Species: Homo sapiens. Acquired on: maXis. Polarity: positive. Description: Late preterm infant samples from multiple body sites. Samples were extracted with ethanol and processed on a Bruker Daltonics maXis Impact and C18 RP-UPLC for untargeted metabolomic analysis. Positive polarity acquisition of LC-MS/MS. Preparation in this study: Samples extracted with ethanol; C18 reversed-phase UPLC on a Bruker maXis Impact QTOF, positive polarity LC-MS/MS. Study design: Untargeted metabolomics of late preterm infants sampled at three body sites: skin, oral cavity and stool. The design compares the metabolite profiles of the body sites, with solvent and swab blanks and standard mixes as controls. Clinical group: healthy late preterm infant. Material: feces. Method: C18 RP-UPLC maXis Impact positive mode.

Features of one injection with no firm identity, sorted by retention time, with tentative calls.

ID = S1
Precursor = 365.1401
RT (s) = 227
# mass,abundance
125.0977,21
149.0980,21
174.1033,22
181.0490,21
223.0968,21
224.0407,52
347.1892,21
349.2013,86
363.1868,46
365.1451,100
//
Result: Ion formula probably C20H22NaO5+. A better scan would help confirm this.

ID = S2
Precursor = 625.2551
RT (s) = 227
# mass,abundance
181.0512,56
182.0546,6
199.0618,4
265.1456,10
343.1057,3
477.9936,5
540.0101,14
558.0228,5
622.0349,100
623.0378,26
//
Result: Ion formula probably C30H41O14+. Some main peaks are unassigned, so the spectrum may be mixed.

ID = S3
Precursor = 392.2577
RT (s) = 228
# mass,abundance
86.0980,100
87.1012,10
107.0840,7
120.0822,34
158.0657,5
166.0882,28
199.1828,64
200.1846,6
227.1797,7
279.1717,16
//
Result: [M+H]+ of C21H33N3O4; a weak lead is Leu-Leu-Phe, CC(C)CC(N)C(=O)NC(CC(C)C)C(=O)NC(Cc1ccccc1)C(=O)O or something close to it. Class: Polypeptides. Estimated probability 0.52.
Peak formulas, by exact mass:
m/z 86.0980 C5H12N+
m/z 107.0840 C3H11N2O2+
m/z 120.0822 C8H10N+
m/z 166.0882 C9H12NO2+
m/z 199.1828 C11H23N2O+
m/z 227.1797 C17H23+
m/z 279.1717 C15H23N2O3+
Chance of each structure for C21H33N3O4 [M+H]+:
Leu-Leu-Phe, CC(C)CC(N)C(=O)NC(CC(C)C)C(=O)NC(Cc1ccccc1)C(=O)O, p=0.21
Ile-Leu-Phe, CCC(C)C(N)C(=O)NC(CC(C)C)C(=O)NC(Cc1ccccc1)C(=O)O, p=0.05
Leu-Ile-Phe, CCC(C)C(NC(=O)C(N)CC(C)C)C(=O)NC(Cc1ccccc1)C(=O)O, p=0.05
Ile-Ile-Phe, CCC(C)C(N)C(=O)NC(C(=O)NC(Cc1ccccc1)C(=O)O)C(C)CC, p=0.04
something else, p=0.65

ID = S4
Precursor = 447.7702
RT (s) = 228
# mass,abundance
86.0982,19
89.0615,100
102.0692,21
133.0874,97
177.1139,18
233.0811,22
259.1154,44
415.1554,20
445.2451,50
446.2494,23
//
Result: Low-mass fragments fit 89.0615 C4H9O2+, 86.0982 C5H12N+. Commonly read as 89.0615 (polyethylene glycol unit), 86.0982 (leucine or isoleucine immonium), though other structures fit.

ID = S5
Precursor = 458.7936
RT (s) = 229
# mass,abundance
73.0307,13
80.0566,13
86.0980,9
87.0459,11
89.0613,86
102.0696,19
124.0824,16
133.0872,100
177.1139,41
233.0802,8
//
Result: Low-mass fragments fit 89.0613 C4H9O2+, 87.0459 C4H7O2+, 86.0980 C5H12N+. Commonly read as 89.0613 (polyethylene glycol unit), though other structures fit.

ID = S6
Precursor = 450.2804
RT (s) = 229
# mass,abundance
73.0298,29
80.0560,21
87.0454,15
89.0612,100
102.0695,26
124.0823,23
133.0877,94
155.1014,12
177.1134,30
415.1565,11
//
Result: Low-mass fragments fit 89.0612 C4H9O2+, 87.0454 C4H7O2+, 73.0298 C3H5O2+. Commonly read as 89.0612 (polyethylene glycol unit), though other structures fit.

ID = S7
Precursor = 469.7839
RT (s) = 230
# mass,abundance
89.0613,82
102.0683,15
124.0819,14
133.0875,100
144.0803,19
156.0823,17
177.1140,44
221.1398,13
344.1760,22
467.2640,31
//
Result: Low-mass fragments fit 89.0613 C4H9O2+. Commonly read as 89.0613 (polyethylene glycol unit), though other structures fit.

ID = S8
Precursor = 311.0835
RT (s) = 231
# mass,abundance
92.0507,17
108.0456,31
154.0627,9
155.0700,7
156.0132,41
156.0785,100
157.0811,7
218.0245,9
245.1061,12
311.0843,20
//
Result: Likely Sulfadimethoxine, COc1cc(NS(=O)(=O)c2ccc(N)cc2)nc(OC)n1 (C12H14N4O4S, [M+H]+). Class: Benzene and substituted derivatives. Estimated probability 0.79.
Peak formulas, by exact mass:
m/z 92.0507 C6H6N+ (piece *c1ccc(N)cc1)
m/z 108.0456 C6H6NO+
m/z 154.0627 C6H8N3O2+ (piece *Nc1cc(OC)nc(OC)n1)
m/z 155.0700 C8H11O3+
m/z 156.0132 C6H6NO2S+ (piece *S(=O)(=O)c1ccc(N)cc1)
m/z 156.0785 C6H10N3O2+ (piece *Nc1cc(OC)nc(OC)n1)
m/z 218.0245 C6H8N3O4S+ (piece *S(=O)(=O)Nc1cc(OC)nc(OC)n1)
m/z 245.1061 C12H13N4O2+ (loss of H2O2S)
m/z 311.0843 C12H15N4O4S+ precursor
Chance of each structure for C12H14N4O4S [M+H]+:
Sulfadimethoxine, COc1cc(NS(=O)(=O)c2ccc(N)cc2)nc(OC)n1, p=0.79
sulphamoprine, COc1cc(OC)nc(NS(=O)(=O)c2ccc(N)cc2)n1, p=0.09
Sulfadoxine, COc1ncnc(NS(=O)(=O)c2ccc(N)cc2)c1OC, p=0.05
something else, p=0.07

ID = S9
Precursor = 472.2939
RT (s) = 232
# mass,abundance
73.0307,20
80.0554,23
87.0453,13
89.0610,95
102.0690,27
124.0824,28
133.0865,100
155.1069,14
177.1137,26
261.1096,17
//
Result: Ion formula probably C24H42NO8+. A better scan would help confirm this. Estimated probability 0.76.
Peak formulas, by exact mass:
m/z 87.0453 C4H7O2+
m/z 89.0610 C4H9O2+
m/z 133.0865 C6H13O3+
m/z 155.1069 C9H15O2+
m/z 177.1137 C8H17O4+

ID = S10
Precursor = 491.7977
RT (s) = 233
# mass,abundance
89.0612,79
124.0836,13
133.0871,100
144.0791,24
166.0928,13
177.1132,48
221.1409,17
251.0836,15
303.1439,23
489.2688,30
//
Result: Low-mass fragments fit 89.0612 C4H9O2+. Commonly read as 89.0612 (polyethylene glycol unit), though other structures fit.

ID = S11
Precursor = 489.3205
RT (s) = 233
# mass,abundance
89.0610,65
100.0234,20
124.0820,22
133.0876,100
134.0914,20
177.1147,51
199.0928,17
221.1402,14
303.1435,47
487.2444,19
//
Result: Ion formula probably C24H45N2O8+. Another ion of the same compound would help confirm this. Estimated probability 0.51.
Peak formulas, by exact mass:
m/z 89.0610 C4H9O2+
m/z 133.0876 C6H13O3+
m/z 177.1147 C8H17O4+
m/z 199.0928 C5H15N2O6+
m/z 221.1402 C10H21O5+
m/z 303.1435 C14H23O7+

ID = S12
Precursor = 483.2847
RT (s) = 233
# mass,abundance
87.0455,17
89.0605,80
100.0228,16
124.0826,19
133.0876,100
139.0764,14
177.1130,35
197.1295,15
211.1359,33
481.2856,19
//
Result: Low-mass fragments fit 89.0605 C4H9O2+, 87.0455 C4H7O2+. Commonly read as 89.0605 (polyethylene glycol unit), though other structures fit.

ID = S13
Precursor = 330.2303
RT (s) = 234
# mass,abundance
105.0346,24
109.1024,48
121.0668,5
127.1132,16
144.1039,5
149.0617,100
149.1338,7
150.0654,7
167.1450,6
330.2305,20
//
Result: Ion formula probably C17H32NO5+. Estimated probability 0.60.
Peak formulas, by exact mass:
m/z 105.0346 C7H5O+
m/z 109.1024 C8H13+
m/z 121.0668 C8H9O+
m/z 127.1132 C8H15O+
m/z 144.1039 C7H14NO2+
m/z 149.0617 C9H9O2+
m/z 149.1338 C11H17+
m/z 167.1450 C11H19O+
m/z 330.2305 C17H32NO5+ precursor

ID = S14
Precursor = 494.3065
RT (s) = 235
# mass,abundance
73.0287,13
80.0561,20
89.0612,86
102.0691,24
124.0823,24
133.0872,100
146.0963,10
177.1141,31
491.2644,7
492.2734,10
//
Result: Low-mass fragments fit 89.0612 C4H9O2+, 73.0287 C3H5O2+. Commonly read as 89.0612 (polyethylene glycol unit), though other structures fit.

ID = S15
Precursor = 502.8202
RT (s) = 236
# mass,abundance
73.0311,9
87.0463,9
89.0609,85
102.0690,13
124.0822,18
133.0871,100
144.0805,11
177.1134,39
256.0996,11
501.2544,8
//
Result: Low-mass fragments fit 89.0609 C4H9O2+, 87.0463 C4H7O2+. Commonly read as 89.0609 (polyethylene glycol unit), though other structures fit.

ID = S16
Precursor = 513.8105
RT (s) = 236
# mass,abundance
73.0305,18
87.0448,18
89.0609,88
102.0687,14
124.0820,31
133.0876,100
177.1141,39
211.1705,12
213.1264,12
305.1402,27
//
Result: Low-mass fragments fit 89.0609 C4H9O2+, 87.0448 C4H7O2+, 73.0305 C3H5O2+. Commonly read as 89.0609 (polyethylene glycol unit), though other structures fit.

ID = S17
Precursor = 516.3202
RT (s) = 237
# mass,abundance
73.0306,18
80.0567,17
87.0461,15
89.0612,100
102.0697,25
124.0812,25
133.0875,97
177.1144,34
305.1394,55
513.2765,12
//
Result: Ion formula probably C26H46NO9+. A better scan would help confirm this. Estimated probability 0.71.
Peak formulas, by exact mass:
m/z 73.0306 C3H5O2+
m/z 87.0461 C4H7O2+
m/z 89.0612 C4H9O2+
m/z 133.0875 C6H13O3+
m/z 177.1144 C8H17O4+

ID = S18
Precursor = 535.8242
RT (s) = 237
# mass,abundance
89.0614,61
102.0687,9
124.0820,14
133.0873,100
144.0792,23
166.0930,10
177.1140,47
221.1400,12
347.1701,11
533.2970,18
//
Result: Low-mass fragments fit 89.0614 C4H9O2+. Commonly read as 89.0614 (polyethylene glycol unit), though other structures fit.

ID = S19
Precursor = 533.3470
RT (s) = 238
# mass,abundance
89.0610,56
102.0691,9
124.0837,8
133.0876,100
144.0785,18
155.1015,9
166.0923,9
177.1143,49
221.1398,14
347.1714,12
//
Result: Low-mass fragments fit 89.0610 C4H9O2+. Commonly read as 89.0610 (polyethylene glycol unit), though other structures fit.

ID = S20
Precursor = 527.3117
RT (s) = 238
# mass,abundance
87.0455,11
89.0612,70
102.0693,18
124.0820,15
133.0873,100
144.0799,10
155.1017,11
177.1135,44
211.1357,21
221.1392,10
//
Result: Ion formula probably C24H47O12+. Estimated probability 0.54.
Peak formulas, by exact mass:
m/z 87.0455 C4H7O2+
m/z 89.0612 C4H9O2+
m/z 133.0873 C6H13O3+
m/z 177.1135 C8H17O4+
m/z 211.1357 C12H19O3+
m/z 221.1392 C10H21O5+

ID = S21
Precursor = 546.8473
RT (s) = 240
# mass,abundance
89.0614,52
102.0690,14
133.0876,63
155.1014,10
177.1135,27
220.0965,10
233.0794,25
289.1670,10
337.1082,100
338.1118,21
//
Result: Low-mass fragments fit 89.0614 C4H9O2+. Commonly read as 89.0614 (polyethylene glycol unit), though other structures fit.

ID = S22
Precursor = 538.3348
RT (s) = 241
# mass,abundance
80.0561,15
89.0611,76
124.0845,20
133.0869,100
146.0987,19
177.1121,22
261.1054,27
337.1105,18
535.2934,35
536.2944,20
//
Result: Low-mass fragments fit 89.0611 C4H9O2+. Commonly read as 89.0611 (polyethylene glycol unit), though other structures fit.

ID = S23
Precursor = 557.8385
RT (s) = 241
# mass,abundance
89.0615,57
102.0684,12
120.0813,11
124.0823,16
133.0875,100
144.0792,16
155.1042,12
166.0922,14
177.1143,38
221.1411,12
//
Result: Low-mass fragments fit 89.0615 C4H9O2+. Commonly read as 89.0615 (polyethylene glycol unit), though other structures fit.

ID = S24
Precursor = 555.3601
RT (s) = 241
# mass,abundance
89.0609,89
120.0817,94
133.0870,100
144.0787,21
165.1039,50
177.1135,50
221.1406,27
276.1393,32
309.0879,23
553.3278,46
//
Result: Low-mass fragments fit 89.0609 C4H9O2+. Commonly read as 89.0609 (polyethylene glycol unit), though other structures fit.

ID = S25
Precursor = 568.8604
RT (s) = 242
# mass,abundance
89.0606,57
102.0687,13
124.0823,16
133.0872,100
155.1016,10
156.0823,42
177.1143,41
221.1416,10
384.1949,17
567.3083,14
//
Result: Low-mass fragments fit 89.0606 C4H9O2+. Commonly read as 89.0606 (polyethylene glycol unit), though other structures fit.

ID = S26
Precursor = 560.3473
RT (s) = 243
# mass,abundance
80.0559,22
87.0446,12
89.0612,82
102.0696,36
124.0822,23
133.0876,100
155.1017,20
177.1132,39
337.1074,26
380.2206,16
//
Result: Low-mass fragments fit 89.0612 C4H9O2+, 87.0446 C4H7O2+. Commonly read as 89.0612 (polyethylene glycol unit), though other structures fit.

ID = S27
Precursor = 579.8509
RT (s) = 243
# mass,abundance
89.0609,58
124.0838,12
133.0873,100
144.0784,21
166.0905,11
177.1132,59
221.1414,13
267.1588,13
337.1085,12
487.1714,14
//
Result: Low-mass fragments fit 89.0609 C4H9O2+. Commonly read as 89.0609 (polyethylene glycol unit), though other structures fit.

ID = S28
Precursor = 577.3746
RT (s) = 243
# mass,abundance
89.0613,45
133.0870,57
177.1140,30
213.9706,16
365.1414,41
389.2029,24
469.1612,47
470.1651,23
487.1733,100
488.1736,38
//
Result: Low-mass fragments fit 89.0613 C4H9O2+. Commonly read as 89.0613 (polyethylene glycol unit), though other structures fit.

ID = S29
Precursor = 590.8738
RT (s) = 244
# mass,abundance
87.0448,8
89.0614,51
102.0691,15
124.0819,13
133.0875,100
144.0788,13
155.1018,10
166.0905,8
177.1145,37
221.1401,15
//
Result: Low-mass fragments fit 89.0614 C4H9O2+, 87.0448 C4H7O2+. Commonly read as 89.0614 (polyethylene glycol unit), though other structures fit.

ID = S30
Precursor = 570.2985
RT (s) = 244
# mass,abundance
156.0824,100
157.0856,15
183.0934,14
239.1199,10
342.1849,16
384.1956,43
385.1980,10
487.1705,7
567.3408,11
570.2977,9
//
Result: Ion formula probably C29H40N5O7+. Class: Carboxylic acids and derivatives. Estimated probability 0.60.
Peak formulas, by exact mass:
m/z 156.0824 C11H10N+
m/z 183.0934 C12H11N2+
m/z 239.1199 C15H15N2O+
m/z 570.2977 C29H40N5O7+ precursor

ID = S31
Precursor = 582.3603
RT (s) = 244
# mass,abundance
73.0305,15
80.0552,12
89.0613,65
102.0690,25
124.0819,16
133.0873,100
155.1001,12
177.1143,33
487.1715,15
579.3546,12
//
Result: Ion formula probably C38H48NO4+. Another ion of the same compound would help confirm this. Estimated probability 0.61.
Peak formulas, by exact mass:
m/z 73.0305 C3H5O2+

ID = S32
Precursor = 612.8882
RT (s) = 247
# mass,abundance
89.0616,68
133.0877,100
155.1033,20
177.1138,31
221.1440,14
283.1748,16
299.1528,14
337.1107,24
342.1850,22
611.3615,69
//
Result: Low-mass fragments fit 89.0616 C4H9O2+. Commonly read as 89.0616 (polyethylene glycol unit), though other structures fit.

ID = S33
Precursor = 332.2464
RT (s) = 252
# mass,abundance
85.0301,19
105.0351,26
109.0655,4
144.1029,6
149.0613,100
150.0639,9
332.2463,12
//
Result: Composition C17H34NO5+; not identified further. A better scan would help confirm this. Estimated probability 0.98.
Peak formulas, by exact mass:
m/z 85.0301 C4H5O2+
m/z 105.0351 C7H5O+
m/z 109.0655 C7H9O+
m/z 144.1029 C7H14NO2+
m/z 149.0613 C9H9O2+
m/z 332.2463 C17H34NO5+ precursor

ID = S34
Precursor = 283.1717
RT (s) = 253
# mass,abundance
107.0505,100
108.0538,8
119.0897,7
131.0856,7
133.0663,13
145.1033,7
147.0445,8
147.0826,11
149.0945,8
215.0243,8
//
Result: Ion formula probably C19H23O2+. Estimated probability 0.65.
Peak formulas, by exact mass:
m/z 107.0505 C7H7O+
m/z 131.0856 C10H11+
m/z 133.0663 C9H9O+
m/z 145.1033 C11H13+
m/z 147.0445 C9H7O2+
m/z 147.0826 C10H11O+
